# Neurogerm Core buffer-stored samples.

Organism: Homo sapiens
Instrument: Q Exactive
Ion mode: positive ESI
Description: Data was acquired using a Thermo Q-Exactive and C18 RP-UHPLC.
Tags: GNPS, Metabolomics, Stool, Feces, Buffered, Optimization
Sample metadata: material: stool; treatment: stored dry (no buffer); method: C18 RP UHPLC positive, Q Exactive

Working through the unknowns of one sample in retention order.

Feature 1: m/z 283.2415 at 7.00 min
{"msms": [[283.241, 100, "C21H31+ precursor"], [57.070, 58, "C4H9+"], [95.086, 52, "C7H11+ (loss of C14H20)"], [69.070, 46, "C5H9+"], [83.086, 45, "C6H11+"], [71.086, 39, "C5H11+"], [135.117, 38, "C10H15+ (loss of C11H16)"], [121.101, 38, "C9H13+ (loss of C12H18)"], [81.070, 36, "C6H9+"], [242.284, 28], [85.101, 26, "C6H13+ (loss of C15H18)"], [185.132, 25, "C14H17+ (loss of C7H14)"], [171.116, 24, "C13H15+ (loss of C8H16)"], [97.101, 24, "C7H13+ (loss of C14H18)"], [67.055, 21, "C5H7+"], [109.101, 21, "C8H13+ (loss of C13H18)"], [149.133, 20, "C11H17+ (loss of C10H14)"], [89.060, 20], [254.141, 20], [131.085, 19, "C10H11+ (loss of C11H20)"], [107.085, 18, "C8H11+ (loss of C13H20)"], [111.117, 17, "C8H15+ (loss of C13H16)"]]}
Annotation?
Best ion formula, uncertain: C21H31+. (p = 0.59)

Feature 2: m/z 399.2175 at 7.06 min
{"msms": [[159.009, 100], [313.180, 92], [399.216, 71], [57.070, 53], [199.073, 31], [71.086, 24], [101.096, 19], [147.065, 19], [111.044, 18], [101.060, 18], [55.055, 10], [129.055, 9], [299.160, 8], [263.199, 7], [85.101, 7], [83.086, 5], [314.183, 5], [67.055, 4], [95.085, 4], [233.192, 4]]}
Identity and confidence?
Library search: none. No formula scored well. Fragments with one fitting formula: 129.055 C6H9O3+, 101.096 C6H13O+, 101.060 C5H9O2+, 85.101 C6H13+, 83.086 C6H11+, 71.086 C5H11+, 57.070 C4H9+, 55.055 C4H7+.

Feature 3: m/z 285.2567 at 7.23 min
{"msms": [[285.257, 100, "C21H33+ precursor"], [80.948, 25], [145.101, 22, "C11H13+ (loss of C10H20)"], [173.133, 15, "C13H17+ (loss of C8H16)"], [131.086, 15, "C10H11+ (loss of C11H22)"], [159.117, 15, "C12H15+ (loss of C9H18)"], [133.101, 15, "C10H13+ (loss of C11H20)"], [95.086, 13, "C7H11+ (loss of C14H22)"], [121.101, 13, "C9H13+ (loss of C12H20)"], [187.148, 11, "C14H19+ (loss of C7H14)"], [81.070, 11, "C6H9+"], [67.055, 10, "C5H7+"], [119.086, 10, "C9H11+ (loss of C12H22)"], [203.180, 10, "C15H23+ (loss of C6H10)"], [105.070, 9, "C8H9+ (loss of C13H24)"], [189.163, 8, "C14H21+ (loss of C7H12)"], [109.101, 8, "C8H13+ (loss of C13H20)"], [135.117, 8, "C10H15+ (loss of C11H18)"], [91.054, 8, "C7H7+ (loss of C14H26)"], [93.070, 8, "C7H9+ (loss of C14H24)"], [90.977, 8], [201.163, 7, "C15H21+ (loss of C6H12)"]]}
Best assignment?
Composition C21H33+; not identified further. (p = 0.99)

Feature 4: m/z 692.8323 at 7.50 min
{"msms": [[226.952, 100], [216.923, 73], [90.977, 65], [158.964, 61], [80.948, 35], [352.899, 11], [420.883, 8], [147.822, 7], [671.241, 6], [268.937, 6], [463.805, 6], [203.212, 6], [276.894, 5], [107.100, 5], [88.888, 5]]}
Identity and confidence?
Reads as inorganic or metal-containing ion. (p = 0.80)

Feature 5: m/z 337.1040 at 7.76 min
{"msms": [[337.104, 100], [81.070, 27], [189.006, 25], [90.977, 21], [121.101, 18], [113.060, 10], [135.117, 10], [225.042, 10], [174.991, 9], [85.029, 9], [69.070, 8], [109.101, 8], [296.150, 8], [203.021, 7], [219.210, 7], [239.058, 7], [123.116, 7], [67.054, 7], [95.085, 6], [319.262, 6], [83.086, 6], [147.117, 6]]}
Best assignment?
Best ion formula, uncertain: C18H18NaO5+.

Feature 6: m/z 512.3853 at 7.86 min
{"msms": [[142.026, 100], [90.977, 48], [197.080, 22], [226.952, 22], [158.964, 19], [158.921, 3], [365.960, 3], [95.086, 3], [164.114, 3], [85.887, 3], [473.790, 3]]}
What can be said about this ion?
Best ion formula, uncertain: C29H55NO4P+.

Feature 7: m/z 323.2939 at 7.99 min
{"msms": [[113.060, 100, "C6H9O2+"], [323.294, 33, "C21H39O2+ precursor"], [95.049, 16, "C6H7O+"], [87.044, 14, "C4H7O2+"], [81.070, 10, "C6H9+"], [95.086, 9, "C7H11+"], [67.055, 7, "C5H7+"], [129.988, 5], [93.070, 5, "C7H9+"], [69.070, 5, "C5H9+"], [97.101, 5, "C7H13+"], [109.101, 3], [121.101, 3], [114.063, 2], [107.086, 2], [83.086, 2], [90.977, 2], [55.018, 2], [57.070, 2], [186.912, 2], [79.054, 2]]}
Identity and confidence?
C21H39O2+; most likely C21H38O2 as [M+H]+. No structure assigned. (p = 0.79).
Candidates for C21H38O2 [M+H]+, with the chance of each: pentadecyl (2E,4E)-hexa-2,4-dienoate, CC=CC=CC(=O)OCCCCCCCCCCCCCCC (18%); something else (82%)

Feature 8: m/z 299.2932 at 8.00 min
{"msms": [[95.085, 100, "C7H11+"], [81.070, 66, "C6H9+"], [97.101, 61, "C7H13+"], [109.101, 56, "C8H13+ (loss of C11H26O2)"], [83.086, 54, "C6H11+"], [184.889, 51], [67.055, 48, "C5H7+"], [71.086, 38, "C5H11+"], [69.070, 35, "C5H9+"], [123.117, 32, "C9H15+ (loss of C10H24O2)"], [57.070, 27, "C4H9+"], [111.117, 22, "C8H15+ (loss of C11H24O2)"], [89.060, 21], [55.055, 16, "C4H7+"], [137.132, 10, "C10H17+ (loss of C9H22O2)"], [133.085, 10], [71.049, 8, "C4H7O+"], [90.977, 7], [80.948, 7], [60.045, 6], [125.133, 6, "C9H17+ (loss of C10H22O2)"], [85.065, 5, "C5H9O+"]]}
What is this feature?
C19H39O2+; most likely C19H38O2 as [M+H]+. No structure assigned. (p = 0.77)

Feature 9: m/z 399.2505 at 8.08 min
{"msms": [[57.070, 100, "C4H9+ from *CCCC"], [199.074, 51, "C6H16O5P+"], [71.086, 24, "C5H11+"], [129.055, 23, "C6H9O3+"], [101.060, 12, "C5H9O2+"], [83.086, 11, "C6H11+"], [101.096, 10, "C6H13O+ from *CCOCCCC"], [147.065, 9, "C6H11O4+"], [299.162, 7, "C12H28O6P+ from *OP(=O)(OCCOCCCC)OCCOCCCC"], [111.044, 6, "C6H7O2+"], [271.153, 6], [165.091, 5, "C10H13O2+"], [338.226, 5], [98.984, 5, "H4O4P+"], [63.035, 5], [55.055, 4]]}
What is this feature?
[M+H]+ of C18H39O7P: Tri(butoxyethyl)phosphate, CCCCOCCOP(=O)(OCCOCCCC)OCCOCCCC. This scan alone may not settle the call. (p = 0.91).
Candidates for C18H39O7P [M+H]+, with the chance of each: Tri(butoxyethyl)phosphate, CCCCOCCOP(=O)(OCCOCCCC)OCCOCCCC (91%); something else (9%)

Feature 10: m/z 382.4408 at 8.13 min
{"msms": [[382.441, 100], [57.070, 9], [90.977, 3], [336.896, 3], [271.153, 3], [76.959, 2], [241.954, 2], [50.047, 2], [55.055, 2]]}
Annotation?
Best ion formula, uncertain: C26H56N+.

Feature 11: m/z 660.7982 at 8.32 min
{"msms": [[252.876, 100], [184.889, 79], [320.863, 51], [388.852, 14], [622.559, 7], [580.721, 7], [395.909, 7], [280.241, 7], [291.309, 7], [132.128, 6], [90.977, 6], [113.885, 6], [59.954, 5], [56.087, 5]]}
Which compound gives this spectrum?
Reads as inorganic or metal-containing ion. (p = 0.80)
